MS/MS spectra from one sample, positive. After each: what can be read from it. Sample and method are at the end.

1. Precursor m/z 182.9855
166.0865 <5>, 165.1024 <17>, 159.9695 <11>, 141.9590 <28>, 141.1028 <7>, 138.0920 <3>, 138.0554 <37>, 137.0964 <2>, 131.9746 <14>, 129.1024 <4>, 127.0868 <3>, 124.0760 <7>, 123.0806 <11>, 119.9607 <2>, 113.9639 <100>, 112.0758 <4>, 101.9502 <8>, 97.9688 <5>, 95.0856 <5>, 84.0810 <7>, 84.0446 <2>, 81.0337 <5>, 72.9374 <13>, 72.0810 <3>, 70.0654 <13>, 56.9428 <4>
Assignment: Probably not a sample metabolite as such: iron adduct ion, FeC5H7N2O2+. It comes off at 75 s.

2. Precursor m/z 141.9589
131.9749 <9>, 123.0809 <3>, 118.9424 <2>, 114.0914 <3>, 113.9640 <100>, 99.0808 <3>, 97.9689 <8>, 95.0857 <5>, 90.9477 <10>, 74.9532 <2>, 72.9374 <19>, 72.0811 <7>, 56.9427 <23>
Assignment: Probably not a sample metabolite as such: iron adduct ion, FeC3H4NO2+. It comes off at 72 s.

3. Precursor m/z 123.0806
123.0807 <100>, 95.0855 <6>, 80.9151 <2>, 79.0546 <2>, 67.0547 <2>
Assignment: C8H11O+; most likely C8H10O as [M+H]+. No structure assigned. It comes off at 83 s.
Assigned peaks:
  67.0547: C5H7+ loss of C3H4O
  79.0546: C6H7+ loss of C2H4O
  95.0855: C7H11+ loss of CO
Candidates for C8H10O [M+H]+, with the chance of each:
  0.05 3,4-dimethylcyclopenta-1,4-diene-1-carbaldehyde, CC1=CC(C=O)=CC1C
  0.05 2,3-dimethylidenehex-4-enal, C=C(C=O)C(=C)C=CC
  0.04 2-methyl-1-(1-methylcycloprop-2-en-1-yl)prop-2-en-1-one, C=C(C)C(=O)C1(C)C=C1
  0.86 other

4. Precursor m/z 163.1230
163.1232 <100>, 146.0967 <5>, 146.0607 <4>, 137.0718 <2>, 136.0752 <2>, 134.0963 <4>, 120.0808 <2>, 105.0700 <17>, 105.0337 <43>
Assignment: Best ion formula, uncertain: C10H15N2+. It comes off at 84 s.

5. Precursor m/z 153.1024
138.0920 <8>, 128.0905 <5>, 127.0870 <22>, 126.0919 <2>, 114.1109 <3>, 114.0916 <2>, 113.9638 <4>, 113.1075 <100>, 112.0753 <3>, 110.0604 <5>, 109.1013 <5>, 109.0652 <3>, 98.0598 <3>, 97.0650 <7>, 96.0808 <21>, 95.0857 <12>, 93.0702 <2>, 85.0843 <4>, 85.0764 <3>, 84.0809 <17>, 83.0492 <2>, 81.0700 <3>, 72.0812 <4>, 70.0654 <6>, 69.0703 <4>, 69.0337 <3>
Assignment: Best ion formula, uncertain: C8H13N2O+. It comes off at 73 s.
Assigned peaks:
  69.0703: C5H9+ loss of C3H4N2O
  70.0654: C4H8N+ loss of C4H5NO
  84.0809: C5H10N+ loss of C3H3NO
  95.0857: C7H11+ loss of CH2N2O
  96.0808: C6H10N+ loss of C2H3NO
  97.0650: C6H9O+ loss of C2H4N2
  110.0604: C6H8NO+ loss of C2H5N
  127.0870: C6H11N2O+ loss of C2H2

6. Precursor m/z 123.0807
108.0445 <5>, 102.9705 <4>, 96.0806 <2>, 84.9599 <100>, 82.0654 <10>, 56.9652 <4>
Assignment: Best ion formula, uncertain: C8H11O+. A better scan would help confirm this. Much of the strong signal is not assigned to this ion. It comes off at 72 s.

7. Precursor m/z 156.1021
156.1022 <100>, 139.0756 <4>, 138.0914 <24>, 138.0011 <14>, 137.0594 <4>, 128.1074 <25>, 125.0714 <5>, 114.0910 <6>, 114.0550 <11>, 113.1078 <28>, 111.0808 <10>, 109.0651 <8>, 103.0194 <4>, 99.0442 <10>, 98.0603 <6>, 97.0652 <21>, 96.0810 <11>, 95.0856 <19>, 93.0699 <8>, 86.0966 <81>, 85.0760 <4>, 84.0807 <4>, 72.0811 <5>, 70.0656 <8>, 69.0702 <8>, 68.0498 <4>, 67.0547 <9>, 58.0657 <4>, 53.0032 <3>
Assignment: C8H14NO2+; most likely C8H13NO2 as [M+H]+. No structure assigned. It comes off at 77 s.
Assigned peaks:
  58.0657: C3H8N+ loss of C5H6O2
  67.0547: C5H7+ loss of C3H7NO2
  68.0498: C4H6N+ loss of C4H8O2
  69.0702: C5H9+ loss of C3H5NO2
  70.0656: C4H8N+ loss of C4H6O2
  72.0811: C4H10N+ loss of C4H4O2
  84.0807: C5H10N+ loss of C3H4O2
  86.0966: C5H12N+ loss of C3H2O2
  93.0699: C7H9+ loss of CH5NO2
  95.0856: C7H11+ loss of CH3NO2
  96.0810: C6H10N+ loss of C2H4O2
  97.0652: C6H9O+ loss of C2H5NO
  98.0603: C5H8NO+ loss of C3H6O
  99.0442: C5H7O2+ loss of C3H7N
  109.0651: C7H9O+ loss of CH5NO
  111.0808: C7H11O+ loss of CH3NO
  114.0550: C5H8NO2+ loss of C3H6
  114.0910: C6H12NO+ loss of C2H2O
  128.1074: C7H14NO+ loss of CO
  138.0914: C8H12NO+ loss of H2O
  139.0756: C8H11O2+ loss of NH3
  156.1022: precursor

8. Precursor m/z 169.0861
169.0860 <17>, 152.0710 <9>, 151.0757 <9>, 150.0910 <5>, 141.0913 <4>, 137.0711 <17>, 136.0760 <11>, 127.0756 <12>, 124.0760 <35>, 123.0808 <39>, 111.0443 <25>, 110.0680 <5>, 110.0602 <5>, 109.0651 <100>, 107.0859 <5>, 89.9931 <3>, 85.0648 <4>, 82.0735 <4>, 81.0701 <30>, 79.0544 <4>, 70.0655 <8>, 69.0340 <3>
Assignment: C9H13O3+; most likely C9H12O3 as [M+H]+. No structure assigned. It comes off at 85 s.
Assigned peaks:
  79.0544: C6H7+ loss of C3H6O3
  81.0701: C6H9+ loss of C3H4O3
  85.0648: C5H9O+ loss of C4H4O2
  107.0859: C8H11+ loss of CH2O3
  109.0651: C7H9O+ loss of C2H4O2
  111.0443: C6H7O2+ loss of C3H6O
  127.0756: C7H11O2+ loss of C2H2O
  141.0913: C8H13O2+ loss of CO
  151.0757: C9H11O2+ loss of H2O
  169.0860: precursor

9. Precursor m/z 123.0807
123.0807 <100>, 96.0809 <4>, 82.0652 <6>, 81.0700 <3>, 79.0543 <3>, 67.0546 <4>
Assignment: Composition C8H11O+; not identified further. It comes off at 76 s.
Assigned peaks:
  67.0546: C5H7+ loss of C3H4O
  79.0543: C6H7+ loss of C2H4O
  81.0700: C6H9+ loss of C2H2O
Candidates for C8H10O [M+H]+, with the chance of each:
  0.03 1-Phenylethanol, CC(O)c1ccccc1
  0.03 2-Phenylethanol, OCCc1ccccc1
  0.03 3,4-Xylenol, Cc1ccc(O)cc1C
  0.03 2-Ethylphenol, CCc1ccccc1O
  0.03 2-Methylbenzyl alcohol, Cc1ccccc1CO
  0.85 other

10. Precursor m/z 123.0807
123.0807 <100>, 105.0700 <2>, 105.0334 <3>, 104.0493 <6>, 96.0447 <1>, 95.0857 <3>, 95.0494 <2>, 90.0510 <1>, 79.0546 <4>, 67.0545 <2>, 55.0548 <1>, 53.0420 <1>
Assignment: C8H11O+; most likely C8H10O as [M+H]+. No structure assigned. It comes off at 78 s.
Assigned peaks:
  55.0548: C4H7+ loss of C4H4O
  67.0545: C5H7+ loss of C3H4O
  79.0546: C6H7+ loss of C2H4O
  95.0494: C6H7O+ loss of C2H4
  95.0857: C7H11+ loss of CO
  105.0700: C8H9+ loss of H2O
Candidates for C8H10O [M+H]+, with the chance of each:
  0.09 2,6-Xylenol, Cc1cccc(C)c1O
  0.03 2,4-dimethylphenol, Cc1ccc(O)c(C)c1
  0.03 2-Phenylethanol, OCCc1ccccc1
  0.85 other

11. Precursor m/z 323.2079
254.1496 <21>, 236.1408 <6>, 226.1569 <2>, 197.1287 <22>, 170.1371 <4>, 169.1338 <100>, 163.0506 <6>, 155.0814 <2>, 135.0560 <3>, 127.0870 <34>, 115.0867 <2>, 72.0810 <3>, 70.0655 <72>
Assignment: C16H27N4O3+; most likely C16H26N4O3 as [M+H]+. No structure assigned. It comes off at 77 s.
Assigned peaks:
  70.0655: C4H8N+
  127.0870: C6H11N2O+
  163.0506: C8H7N2O2+
  169.1338: C9H17N2O+
  197.1287: C10H17N2O2+
  254.1496: C12H20N3O3+ loss of C4H7N

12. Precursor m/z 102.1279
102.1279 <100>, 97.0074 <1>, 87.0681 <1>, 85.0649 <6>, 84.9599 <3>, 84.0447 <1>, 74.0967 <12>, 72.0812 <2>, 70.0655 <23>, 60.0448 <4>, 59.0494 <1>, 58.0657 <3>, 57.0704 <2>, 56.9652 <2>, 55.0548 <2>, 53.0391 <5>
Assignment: C6H16N+; most likely C6H15N as [M+H]+. No structure assigned. It comes off at 76 s.

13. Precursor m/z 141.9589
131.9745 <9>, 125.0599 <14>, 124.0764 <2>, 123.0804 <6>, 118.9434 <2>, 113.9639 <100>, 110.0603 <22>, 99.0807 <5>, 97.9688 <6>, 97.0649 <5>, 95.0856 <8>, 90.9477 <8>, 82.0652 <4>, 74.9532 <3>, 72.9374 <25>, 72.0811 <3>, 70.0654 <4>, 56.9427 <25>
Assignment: Probably not a sample metabolite as such: iron adduct ion, FeC3H4NO2+. It comes off at 81 s.

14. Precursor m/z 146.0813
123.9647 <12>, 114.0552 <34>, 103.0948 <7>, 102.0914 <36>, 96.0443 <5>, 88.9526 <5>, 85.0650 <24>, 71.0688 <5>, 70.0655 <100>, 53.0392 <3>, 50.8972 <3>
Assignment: Mass differences fit CH4O to 114.0552, CO2 to 102.0914. Ranked ion formulas (unconfirmed): C6H12NO3+, score 0.90. Top candidate: [M+H]+ of C6H11NO3. If C6H12NO3+: peaks explained: 114.0552 C5H8NO2+, 102.0914 C5H12NO+, 96.0443 C5H6NO+, 85.0650 C5H9O+, 70.0655 C4H8N+. It comes off at 80 s.

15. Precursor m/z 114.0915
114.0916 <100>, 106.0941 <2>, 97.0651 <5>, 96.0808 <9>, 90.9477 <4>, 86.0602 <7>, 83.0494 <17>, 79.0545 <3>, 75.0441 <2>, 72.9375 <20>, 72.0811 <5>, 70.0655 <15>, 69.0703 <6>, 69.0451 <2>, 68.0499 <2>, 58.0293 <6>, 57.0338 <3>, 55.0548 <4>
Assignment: Composition C6H12NO+; not identified further. Possibly formed in the source. It comes off at 79 s.
Assigned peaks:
  55.0548: C4H7+ loss of C2H5NO
  57.0338: C3H5O+ loss of C3H7N
  58.0293: C2H4NO+ loss of C4H8
  68.0499: C4H6N+ loss of C2H6O
  69.0703: C5H9+ loss of CH3NO
  70.0655: C4H8N+ loss of C2H4O
  72.0811: C4H10N+ loss of C2H2O
  79.0545: C6H7+ loss of H2O + NH3
  83.0494: C5H7O+ loss of CH5N
  86.0602: C4H8NO+ loss of C2H4
  96.0808: C6H10N+ loss of H2O
  97.0651: C6H9O+ loss of NH3
  114.0916: precursor

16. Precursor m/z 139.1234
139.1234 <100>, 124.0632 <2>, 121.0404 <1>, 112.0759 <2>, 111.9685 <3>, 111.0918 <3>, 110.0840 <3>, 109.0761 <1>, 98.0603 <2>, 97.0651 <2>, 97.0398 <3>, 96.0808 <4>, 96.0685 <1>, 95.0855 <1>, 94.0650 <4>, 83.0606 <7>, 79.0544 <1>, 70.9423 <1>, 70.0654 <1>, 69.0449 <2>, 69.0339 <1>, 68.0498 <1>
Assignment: C8H15N2+; most likely C8H14N2 as [M+H]+. No structure assigned. It comes off at 71 s.
Assigned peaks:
  68.0498: C4H6N+ loss of C4H9N
  69.0449: C3H5N2+ loss of C5H10
  70.0654: C4H8N+ loss of C4H7N
  79.0544: C6H7+ loss of C2H8N2
  83.0606: C4H7N2+ loss of C4H8
  94.0650: C6H8N+ loss of C2H7N
  95.0855: C7H11+ loss of CH4N2
  96.0808: C6H10N+ loss of C2H5N
  109.0761: C6H9N2+ loss of C2H6
  111.0918: C6H11N2+ loss of C2H4
  139.1234: precursor
Candidates, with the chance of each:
  0.15 C4mim, CCCCn1cc[n+](C)c1 as [M]+
  0.04 5-(2-methylbutyl)-1H-imidazole, CCC(C)Cc1cnc[nH]1 as [M+H]+
  0.81 other

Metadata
Source: Homo sapiens
MS platform: Q Exactive
Study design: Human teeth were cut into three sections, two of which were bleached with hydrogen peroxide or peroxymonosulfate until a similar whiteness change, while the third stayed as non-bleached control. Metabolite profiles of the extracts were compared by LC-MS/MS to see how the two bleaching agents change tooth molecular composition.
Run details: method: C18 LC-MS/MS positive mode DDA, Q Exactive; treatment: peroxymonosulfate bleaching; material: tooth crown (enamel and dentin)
Project: phase 3 300 human teeth samples
MassIVE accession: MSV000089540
